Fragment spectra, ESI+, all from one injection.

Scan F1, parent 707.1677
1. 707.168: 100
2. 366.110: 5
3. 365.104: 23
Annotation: Likely siloxane background ion. This scan alone may not settle the call. Estimated probability 0.93. Observed at 600 s.

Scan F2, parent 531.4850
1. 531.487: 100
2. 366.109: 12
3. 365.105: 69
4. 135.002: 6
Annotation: Tentative composition C32H64N2NaO2+. Another ion of the same compound would help confirm this. Observed at 667 s.

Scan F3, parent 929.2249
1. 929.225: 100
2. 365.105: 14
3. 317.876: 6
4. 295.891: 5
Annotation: Likely siloxane background ion. This scan alone may not settle the call. Estimated probability 0.93. Observed at 681 s.

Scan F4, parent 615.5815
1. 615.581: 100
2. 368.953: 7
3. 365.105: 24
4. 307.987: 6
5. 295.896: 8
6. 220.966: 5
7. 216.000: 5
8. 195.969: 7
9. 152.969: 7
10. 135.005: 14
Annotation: Likely inorganic or metal-containing ion. This scan alone may not settle the call. Estimated probability 0.78. Observed at 706 s.

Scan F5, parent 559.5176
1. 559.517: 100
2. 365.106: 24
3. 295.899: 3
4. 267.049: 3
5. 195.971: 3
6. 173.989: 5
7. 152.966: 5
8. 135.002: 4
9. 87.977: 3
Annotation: Composition C34H68N2NaO2+; not identified further. Another ion of the same compound would help confirm this. Observed at 712 s.

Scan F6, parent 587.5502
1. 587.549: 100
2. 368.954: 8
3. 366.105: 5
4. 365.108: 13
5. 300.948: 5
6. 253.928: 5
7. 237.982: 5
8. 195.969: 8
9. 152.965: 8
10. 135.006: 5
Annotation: Likely inorganic or metal-containing ion. This scan alone may not settle the call. Estimated probability 0.78. Observed at 780 s.

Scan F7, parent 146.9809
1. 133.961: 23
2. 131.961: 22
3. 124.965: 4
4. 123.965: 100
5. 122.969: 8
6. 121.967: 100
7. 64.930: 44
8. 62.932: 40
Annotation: Likely inorganic or metal-containing ion. Estimated probability 0.80. Observed at 786 s.

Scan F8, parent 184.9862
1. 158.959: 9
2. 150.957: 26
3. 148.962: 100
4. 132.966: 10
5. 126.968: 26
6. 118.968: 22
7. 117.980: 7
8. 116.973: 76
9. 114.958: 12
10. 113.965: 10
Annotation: Likely inorganic or metal-containing ion. Estimated probability 0.80. Observed at 794 s.

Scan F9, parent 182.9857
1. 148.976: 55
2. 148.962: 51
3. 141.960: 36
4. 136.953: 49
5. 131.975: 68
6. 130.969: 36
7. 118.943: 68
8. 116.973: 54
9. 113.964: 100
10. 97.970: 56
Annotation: Likely inorganic or metal-containing ion. Estimated probability 0.80. Observed at 798 s.

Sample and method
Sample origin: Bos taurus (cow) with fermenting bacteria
Mass spectrometer: maXis
Preparation in this study: Ethanol-water extraction (FoodOmics protocol); C18 reverse-phase UHPLC, Bruker maXis Impact HD, ESI positive, MS and MS/MS; sulfadimethoxine internal standard.
Extract: ethanol-water (19:1)
Method: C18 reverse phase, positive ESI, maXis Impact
Brand: homemade (Horizon milk+Kroger yogurt)
Material: milk with yogurt culture
Title: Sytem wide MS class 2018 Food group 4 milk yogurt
